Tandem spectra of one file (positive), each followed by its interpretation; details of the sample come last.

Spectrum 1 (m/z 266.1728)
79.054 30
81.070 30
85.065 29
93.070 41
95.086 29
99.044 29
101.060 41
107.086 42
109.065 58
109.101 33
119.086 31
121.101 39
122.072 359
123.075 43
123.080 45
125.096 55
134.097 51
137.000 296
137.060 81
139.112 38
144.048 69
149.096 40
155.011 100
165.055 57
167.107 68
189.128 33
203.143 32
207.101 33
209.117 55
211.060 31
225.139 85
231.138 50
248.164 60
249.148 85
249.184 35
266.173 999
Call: The ion is C13H25NNaO3+. Another ion of the same compound would help confirm this. RT 230 s.

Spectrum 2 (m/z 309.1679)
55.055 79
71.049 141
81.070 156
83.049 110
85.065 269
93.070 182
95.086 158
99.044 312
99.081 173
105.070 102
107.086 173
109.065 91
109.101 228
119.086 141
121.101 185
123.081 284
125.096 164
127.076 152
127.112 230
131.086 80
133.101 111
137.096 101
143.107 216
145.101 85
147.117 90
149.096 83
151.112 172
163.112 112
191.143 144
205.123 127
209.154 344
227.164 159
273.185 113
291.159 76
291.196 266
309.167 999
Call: Likely formula C15H26O5 ([M+Na]+, ion C15H26NaO5+). RT 227 s.
Peak assignments: 55.055 = C4H7+; 71.049 = C4H7O+; 81.070 = C6H9+; 83.049 = C5H7O+; 85.065 = C5H9O+; 93.070 = C7H9+; 95.086 = C7H11+; 99.044 = C5H7O2+; 99.081 = C6H11O+; 105.070 = C8H9+; 107.086 = C8H11+; 109.065 = C7H9O+; 109.101 = C8H13+; 119.086 = C9H11+ (C6H15NaO5 lost); 121.101 = C9H13+ (C6H13NaO5 lost); 123.081 = C8H11O+ (C7H15NaO4 lost); 125.096 = C8H13O+ (C7H13NaO4 lost); 127.076 = C7H11O2+ (C8H15NaO3 lost); 127.112 = C8H15O+ (C7H11NaO4 lost); 131.086 = C10H11+ (C5H15NaO5 lost); 133.101 = C10H13+ (C5H13NaO5 lost); 137.096 = C9H13O+ (C6H13NaO4 lost); 143.107 = C8H15O2+ (C7H11NaO3 lost); 145.101 = C11H13+ (C4H13NaO5 lost); 147.117 = C11H15+ (C4H11NaO5 lost); 149.096 = C10H13O+ (C5H13NaO4 lost); 151.112 = C10H15O+ (C5H11NaO4 lost); 163.112 = C11H15O+ (C4H11NaO4 lost); 191.143 = C13H19O+ (C2H7NaO4 lost); 205.123 = C13H17O2+ (C2H9NaO3 lost); 209.154 = C13H21O2+ (C2H5NaO3 lost); 227.164 = C13H23O3+ (C2H3NaO2 lost); 309.167 = C15H26NaO5+ (precursor)

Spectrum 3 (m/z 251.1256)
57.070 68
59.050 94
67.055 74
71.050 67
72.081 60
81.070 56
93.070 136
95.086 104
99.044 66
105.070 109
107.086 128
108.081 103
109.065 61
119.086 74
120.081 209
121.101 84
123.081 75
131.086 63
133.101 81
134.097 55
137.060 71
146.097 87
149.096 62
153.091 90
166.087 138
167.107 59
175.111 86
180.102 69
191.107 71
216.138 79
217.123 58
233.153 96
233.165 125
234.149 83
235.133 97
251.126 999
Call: Fragments with one fitting formula: 146.097 C10H12N+, 134.097 C9H12N+, 123.081 C8H11O+, 121.101 C9H13+, 120.081 C8H10N+, 109.065 C7H9O+, 108.081 C7H10N+, 107.086 C8H11+, 99.044 C5H7O2+, 95.086 C7H11+, 93.070 C7H9+, 81.070 C6H9+, 72.081 C4H10N+, 71.050 C4H7O+, 67.055 C5H7+, 59.050 C3H7O+, 57.070 C4H9+. Often a marker: 120.081 (phenylalanine immonium); isomers are possible. Formula: undetermined. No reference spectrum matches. RT 222 s.

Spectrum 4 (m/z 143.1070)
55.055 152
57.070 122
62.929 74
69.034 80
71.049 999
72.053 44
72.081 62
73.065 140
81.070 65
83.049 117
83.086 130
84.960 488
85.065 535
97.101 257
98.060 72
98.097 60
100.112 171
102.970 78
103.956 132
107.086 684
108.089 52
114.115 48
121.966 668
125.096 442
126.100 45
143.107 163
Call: Likely formula C8H14O2 ([M+H]+, ion C8H15O2+). RT 231 s.
Peak assignments: 55.055 = C4H7+ (C4H8O2 lost); 57.070 = C4H9+ (C4H6O2 lost); 69.034 = C4H5O+ (C4H10O lost); 71.049 = C4H7O+ (C4H8O lost); 73.065 = C4H9O+ (C4H6O lost); 81.070 = C6H9+ (C2H6O2 lost); 83.049 = C5H7O+ (C3H8O lost); 83.086 = C6H11+ (C2H4O2 lost); 85.065 = C5H9O+ (C3H6O lost); 97.101 = C7H13+ (CH2O2 lost); 107.086 = C8H11+ (2 H2O lost); 125.096 = C8H13O+ (H2O lost); 143.107 = C8H15O2+ (precursor)

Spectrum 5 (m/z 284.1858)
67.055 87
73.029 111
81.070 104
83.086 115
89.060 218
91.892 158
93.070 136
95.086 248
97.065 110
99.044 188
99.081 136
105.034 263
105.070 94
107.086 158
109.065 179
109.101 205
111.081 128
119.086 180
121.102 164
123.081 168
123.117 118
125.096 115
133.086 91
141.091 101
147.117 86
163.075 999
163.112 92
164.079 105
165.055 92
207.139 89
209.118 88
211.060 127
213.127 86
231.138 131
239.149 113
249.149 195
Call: Likely formula C15H22O4 ([M+NH4]+, ion C15H26NO4+). RT 229 s.
Peak assignments: 67.055 = C5H7+; 73.029 = C3H5O2+; 81.070 = C6H9+; 83.086 = C6H11+; 93.070 = C7H9+ (C8H17NO4 lost); 95.086 = C7H11+ (C8H15NO4 lost); 97.065 = C6H9O+ (C9H17NO3 lost); 99.044 = C5H7O2+ (C10H19NO2 lost); 99.081 = C6H11O+ (C9H15NO3 lost); 105.034 = C7H5O+ (C8H21NO3 lost); 105.070 = C8H9+ (C7H17NO4 lost); 107.086 = C8H11+ (C7H15NO4 lost); 109.065 = C7H9O+ (C8H17NO3 lost); 109.101 = C8H13+ (C7H13NO4 lost); 111.081 = C7H11O+ (C8H15NO3 lost); 119.086 = C9H11+ (C6H15NO4 lost); 121.102 = C9H13+ (C6H13NO4 lost); 123.081 = C8H11O+ (C7H15NO3 lost); 123.117 = C9H15+ (C6H11NO4 lost); 125.096 = C8H13O+ (C7H13NO3 lost); 141.091 = C8H13O2+ (C7H13NO2 lost); 147.117 = C11H15+ (C4H11NO4 lost); 163.112 = C11H15O+ (C4H11NO3 lost); 207.139 = C13H19O2+ (C2H7NO2 lost); 209.118 = C12H17O3+ (C3H9NO lost); 213.127 = C15H17O+ (H9NO3 lost); 231.138 = C15H19O2+ (2 H2O + NH3 lost); 249.149 = C15H21O3+ (H2O + NH3 lost)

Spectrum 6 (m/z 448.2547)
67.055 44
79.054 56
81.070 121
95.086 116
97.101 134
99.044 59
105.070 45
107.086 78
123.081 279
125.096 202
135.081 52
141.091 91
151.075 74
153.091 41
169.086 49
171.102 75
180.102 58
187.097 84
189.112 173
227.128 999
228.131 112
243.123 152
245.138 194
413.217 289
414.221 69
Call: Tentative composition C21H38NO9+. RT 233 s.
Peak assignments: 67.055 = C5H7+; 79.054 = C6H7+; 81.070 = C6H9+; 95.086 = C7H11+; 97.101 = C7H13+; 99.044 = C5H7O2+; 105.070 = C8H9+; 107.086 = C8H11+; 123.081 = C8H11O+; 125.096 = C8H13O+; 135.081 = C9H11O+; 141.091 = C8H13O2+; 151.075 = C9H11O2+; 153.091 = C9H13O2+; 169.086 = C9H13O3+; 171.102 = C9H15O3+; 180.102 = C10H14NO2+; 187.097 = C9H15O4+; 189.112 = C9H17O4+; 227.128 = C12H19O4+; 243.123 = C12H19O5+; 245.138 = C12H21O5+; 413.217 = C21H33O8+ (H2O + NH3 lost)

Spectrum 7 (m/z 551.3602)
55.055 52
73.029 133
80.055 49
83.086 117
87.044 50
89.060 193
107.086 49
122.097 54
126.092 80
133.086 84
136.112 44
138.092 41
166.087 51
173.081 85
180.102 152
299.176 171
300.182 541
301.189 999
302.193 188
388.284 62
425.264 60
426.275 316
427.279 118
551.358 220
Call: Fragments with one fitting formula: 173.081 C8H13O4+, 133.086 C6H13O3+, 126.092 C7H12NO+, 122.097 C8H12N+, 89.060 C4H9O2+, 83.086 C6H11+, 73.029 C3H5O2+, 55.055 C4H7+. Often a marker: 89.060 (polyethylene glycol unit); isomers are possible. Formula: undetermined. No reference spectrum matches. RT 228 s.

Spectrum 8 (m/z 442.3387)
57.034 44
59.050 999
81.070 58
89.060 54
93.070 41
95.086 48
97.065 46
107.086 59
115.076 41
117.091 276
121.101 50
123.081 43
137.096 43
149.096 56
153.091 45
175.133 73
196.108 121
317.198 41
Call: [M+NH4]+ of C21H44O8; best candidate, uncertain: PPG (7), CC(O)COC(C)COC(C)COC(C)COC(C)COC(C)COC(C)CO. RT 224 s.
Structure candidates for C21H44O8 [M+NH4]+, most likely first: PPG (7), CC(O)COC(C)COC(C)COC(C)COC(C)COC(C)COC(C)CO 0.68; CC(O)COCC(C)OCC(C)OCC(C)OCC(C)OCC(C)OCC(C)O 0.05; something else 0.27
Peak assignments: 57.034 = C3H5O+; 59.050 = C3H7O+; 81.070 = C6H9+; 89.060 = C4H9O2+; 93.070 = C7H9+; 95.086 = C7H11+; 97.065 = C6H9O+; 107.086 = C8H11+; 115.076 = C6H11O2+; 117.091 = C6H13O2+; 121.101 = C9H13+; 123.081 = C8H11O+; 137.096 = C9H13O+; 149.096 = C10H13O+; 153.091 = C9H13O2+; 175.133 = C9H19O3+

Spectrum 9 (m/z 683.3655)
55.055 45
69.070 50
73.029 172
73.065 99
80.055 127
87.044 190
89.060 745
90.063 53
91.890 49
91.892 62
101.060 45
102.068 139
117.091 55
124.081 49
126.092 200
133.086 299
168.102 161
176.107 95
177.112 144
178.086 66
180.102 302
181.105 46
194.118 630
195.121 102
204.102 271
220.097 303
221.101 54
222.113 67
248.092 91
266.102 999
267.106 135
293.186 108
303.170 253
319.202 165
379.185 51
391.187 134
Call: Fragments with one fitting formula: 133.086 C6H13O3+, 126.092 C7H12NO+, 117.091 C6H13O2+, 89.060 C4H9O2+, 87.044 C4H7O2+, 73.065 C4H9O+, 73.029 C3H5O2+. Often a marker: 133.086 (polyethylene glycol unit), 89.060 (polyethylene glycol unit); isomers are possible. Formula: undetermined. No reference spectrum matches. RT 229 s.

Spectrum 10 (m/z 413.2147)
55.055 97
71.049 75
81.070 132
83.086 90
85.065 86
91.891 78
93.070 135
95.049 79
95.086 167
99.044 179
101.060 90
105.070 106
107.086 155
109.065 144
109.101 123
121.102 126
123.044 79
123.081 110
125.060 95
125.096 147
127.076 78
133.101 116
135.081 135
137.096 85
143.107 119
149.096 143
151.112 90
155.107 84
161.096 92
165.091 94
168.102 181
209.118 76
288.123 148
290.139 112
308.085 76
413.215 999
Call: Likely formula C19H34O8 ([M+Na]+, ion C19H34NaO8+). A better scan would help confirm this. RT 222 s.
Peak assignments: 55.055 = C4H7+; 71.049 = C4H7O+; 81.070 = C6H9+; 83.086 = C6H11+; 85.065 = C5H9O+; 93.070 = C7H9+; 95.049 = C6H7O+; 95.086 = C7H11+; 99.044 = C5H7O2+; 101.060 = C5H9O2+; 105.070 = C8H9+; 107.086 = C8H11+; 109.065 = C7H9O+; 109.101 = C8H13+; 121.102 = C9H13+; 123.044 = C7H7O2+; 123.081 = C8H11O+; 125.060 = C7H9O2+; 125.096 = C8H13O+; 127.076 = C7H11O2+; 133.101 = C10H13+; 135.081 = C9H11O+; 137.096 = C9H13O+; 143.107 = C8H15O2+; 149.096 = C10H13O+; 151.112 = C10H15O+; 155.107 = C9H15O2+; 161.096 = C11H13O+; 165.091 = C10H13O2+; 209.118 = C12H17O3+; 413.215 = C19H34NaO8+ (precursor)

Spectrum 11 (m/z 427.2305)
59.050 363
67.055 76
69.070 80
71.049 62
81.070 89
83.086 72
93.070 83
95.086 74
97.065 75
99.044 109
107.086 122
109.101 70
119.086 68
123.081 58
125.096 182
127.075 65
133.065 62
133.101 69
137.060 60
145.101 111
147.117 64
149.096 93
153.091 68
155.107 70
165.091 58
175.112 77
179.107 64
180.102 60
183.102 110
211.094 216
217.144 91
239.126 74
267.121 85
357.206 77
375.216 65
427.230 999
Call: Likely formula C20H36O8 ([M+Na]+, ion C20H36NaO8+). RT 232 s.
Peak assignments: 59.050 = C3H7O+; 67.055 = C5H7+; 69.070 = C5H9+; 71.049 = C4H7O+; 81.070 = C6H9+; 83.086 = C6H11+; 93.070 = C7H9+; 95.086 = C7H11+; 97.065 = C6H9O+; 99.044 = C5H7O2+; 107.086 = C8H11+; 109.101 = C8H13+; 119.086 = C9H11+; 123.081 = C8H11O+; 125.096 = C8H13O+; 127.075 = C7H11O2+; 133.065 = C9H9O+; 133.101 = C10H13+; 137.060 = C8H9O2+; 145.101 = C11H13+; 147.117 = C11H15+; 149.096 = C10H13O+; 153.091 = C9H13O2+; 155.107 = C9H15O2+; 165.091 = C10H13O2+; 175.112 = C12H15O+; 179.107 = C11H15O2+; 183.102 = C10H15O3+; 211.094 = C9H16NaO4+; 217.144 = C11H21O4+; 239.126 = C11H20NaO4+ (C9H16O4 lost); 267.121 = C12H20NaO5+ (C8H16O3 lost); 427.230 = C20H36NaO8+ (precursor)

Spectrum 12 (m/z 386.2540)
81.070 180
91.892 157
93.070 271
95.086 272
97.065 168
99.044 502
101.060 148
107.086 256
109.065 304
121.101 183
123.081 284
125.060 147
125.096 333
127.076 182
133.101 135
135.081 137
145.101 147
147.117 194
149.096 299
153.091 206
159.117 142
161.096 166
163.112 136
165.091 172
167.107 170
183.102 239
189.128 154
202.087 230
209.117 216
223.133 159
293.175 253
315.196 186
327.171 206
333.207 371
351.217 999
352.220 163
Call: Tentative composition C20H36NO6+. RT 228 s.
Peak assignments: 81.070 = C6H9+; 93.070 = C7H9+; 95.086 = C7H11+; 97.065 = C6H9O+; 99.044 = C5H7O2+; 101.060 = C5H9O2+; 107.086 = C8H11+; 109.065 = C7H9O+; 121.101 = C9H13+; 123.081 = C8H11O+; 125.060 = C7H9O2+; 125.096 = C8H13O+; 127.076 = C7H11O2+; 133.101 = C10H13+; 135.081 = C9H11O+; 145.101 = C11H13+; 147.117 = C11H15+; 149.096 = C10H13O+; 153.091 = C9H13O2+; 159.117 = C12H15+; 161.096 = C11H13O+; 163.112 = C11H15O+; 165.091 = C10H13O2+; 167.107 = C10H15O2+; 183.102 = C10H15O3+; 189.128 = C13H17O+ (C7H19NO5 lost); 202.087 = C12H12NO2+ (C8H24O4 lost); 209.117 = C12H17O3+ (C8H19NO3 lost); 223.133 = C13H19O3+ (C7H17NO3 lost); 293.175 = C17H25O4+ (C3H11NO2 lost); 315.196 = C20H27O3+ (H9NO3 lost); 333.207 = C20H29O4+ (2 H2O + NH3 lost); 351.217 = C20H31O5+ (H2O + NH3 lost)

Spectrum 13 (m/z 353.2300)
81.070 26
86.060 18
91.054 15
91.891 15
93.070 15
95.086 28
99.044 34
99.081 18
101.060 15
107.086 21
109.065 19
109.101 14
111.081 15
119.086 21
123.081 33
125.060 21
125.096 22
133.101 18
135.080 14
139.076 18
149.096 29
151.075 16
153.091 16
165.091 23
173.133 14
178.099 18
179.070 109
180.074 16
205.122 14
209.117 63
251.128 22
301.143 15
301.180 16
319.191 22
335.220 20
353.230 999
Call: Likely formula C18H34O5 ([M+Na]+, ion C18H34NaO5+). A better scan would help confirm this. RT 233 s.
Peak assignments: 81.070 = C6H9+; 91.054 = C7H7+; 93.070 = C7H9+; 95.086 = C7H11+; 99.044 = C5H7O2+; 99.081 = C6H11O+; 101.060 = C5H9O2+; 107.086 = C8H11+; 109.065 = C7H9O+; 109.101 = C8H13+; 111.081 = C7H11O+; 119.086 = C9H11+; 123.081 = C8H11O+; 125.060 = C7H9O2+; 125.096 = C8H13O+; 133.101 = C10H13+; 135.080 = C9H11O+; 139.076 = C8H11O2+; 149.096 = C10H13O+; 151.075 = C9H11O2+; 153.091 = C9H13O2+; 165.091 = C10H13O2+ (C8H21NaO3 lost); 173.133 = C13H17+ (C5H17NaO5 lost); 178.099 = C11H14O2+•; 335.220 = C18H32NaO4+ (H2O lost); 353.230 = C18H34NaO5+ (precursor)

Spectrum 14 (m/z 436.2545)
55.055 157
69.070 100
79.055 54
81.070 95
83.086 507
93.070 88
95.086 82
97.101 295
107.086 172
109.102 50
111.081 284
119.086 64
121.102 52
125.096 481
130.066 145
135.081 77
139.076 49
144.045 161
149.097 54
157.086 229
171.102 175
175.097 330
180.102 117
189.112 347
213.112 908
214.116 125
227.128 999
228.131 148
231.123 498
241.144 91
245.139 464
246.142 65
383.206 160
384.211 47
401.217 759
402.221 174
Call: Tentative composition C20H38NO9+. RT 233 s.
Peak assignments: 55.055 = C4H7+; 69.070 = C5H9+; 79.055 = C6H7+; 81.070 = C6H9+; 83.086 = C6H11+; 93.070 = C7H9+; 95.086 = C7H11+; 97.101 = C7H13+; 107.086 = C8H11+; 109.102 = C8H13+; 111.081 = C7H11O+; 119.086 = C9H11+; 121.102 = C9H13+; 125.096 = C8H13O+; 135.081 = C9H11O+; 139.076 = C8H11O2+; 149.097 = C10H13O+; 157.086 = C8H13O3+; 171.102 = C9H15O3+; 175.097 = C8H15O4+; 180.102 = C10H14NO2+; 189.112 = C9H17O4+; 213.112 = C11H17O4+; 227.128 = C12H19O4+; 231.123 = C11H19O5+; 241.144 = C13H21O4+ (C7H17NO5 lost); 245.139 = C12H21O5+ (C8H17NO4 lost); 383.206 = C20H31O7+ (2 H2O + NH3 lost); 401.217 = C20H33O8+ (H2O + NH3 lost)

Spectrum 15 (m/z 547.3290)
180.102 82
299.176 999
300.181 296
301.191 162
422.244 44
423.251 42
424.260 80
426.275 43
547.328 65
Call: Likely formula C32H42N4O4 ([M+H]+, ion C32H43N4O4+). RT 222 s.
Peak assignments: 180.102 = C10H14NO2+; 299.176 = C18H23N2O2+; 301.191 = C18H25N2O2+; 422.244 = C25H32N3O3+ (C7H11NO lost); 424.260 = C25H34N3O3+ (C7H9NO lost); 426.275 = C25H36N3O3+ (C7H7NO lost); 547.328 = C32H43N4O4+ (precursor)

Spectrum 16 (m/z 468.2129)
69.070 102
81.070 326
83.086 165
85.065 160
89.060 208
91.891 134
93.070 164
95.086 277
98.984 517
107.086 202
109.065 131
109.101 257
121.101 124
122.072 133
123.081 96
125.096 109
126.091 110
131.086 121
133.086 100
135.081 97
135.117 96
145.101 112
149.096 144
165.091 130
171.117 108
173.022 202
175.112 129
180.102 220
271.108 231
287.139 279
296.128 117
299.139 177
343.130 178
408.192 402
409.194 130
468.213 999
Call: Tentative composition C25H30N3O6+. A better scan would help confirm this. RT 234 s.
Peak assignments: 69.070 = C5H9+; 81.070 = C6H9+; 83.086 = C6H11+; 85.065 = C5H9O+; 93.070 = C7H9+; 95.086 = C7H11+; 107.086 = C8H11+; 109.065 = C7H9O+; 109.101 = C8H13+; 121.101 = C9H13+; 122.072 = C6H8N3+; 123.081 = C8H11O+; 125.096 = C8H13O+; 126.091 = C7H12NO+; 131.086 = C10H11+; 135.081 = C9H11O+; 135.117 = C10H15+; 145.101 = C11H13+; 149.096 = C10H13O+; 165.091 = C10H13O2+; 171.117 = C13H15+; 175.112 = C12H15O+; 180.102 = C10H14NO2+; 271.108 = C15H15N2O3+ (C10H15NO3 lost); 287.139 = C16H19N2O3+ (C9H11NO3 lost); 296.128 = C18H18NO3+ (C7H12N2O3 lost); 299.139 = C17H19N2O3+ (C8H11NO3 lost); 343.130 = C18H19N2O5+ (C7H11NO lost); 408.192 = C23H26N3O4+ (C2H4O2 lost); 468.213 = C25H30N3O6+ (precursor)

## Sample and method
Organism or sample type: Homo sapiens
Mass spectrometer: Q Exactive
Study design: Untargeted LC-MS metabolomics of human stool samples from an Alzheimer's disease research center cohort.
Material: stool
Study: U19 Stanford ADRC Samples
Keywords: metabolomics, stool samples
Accession: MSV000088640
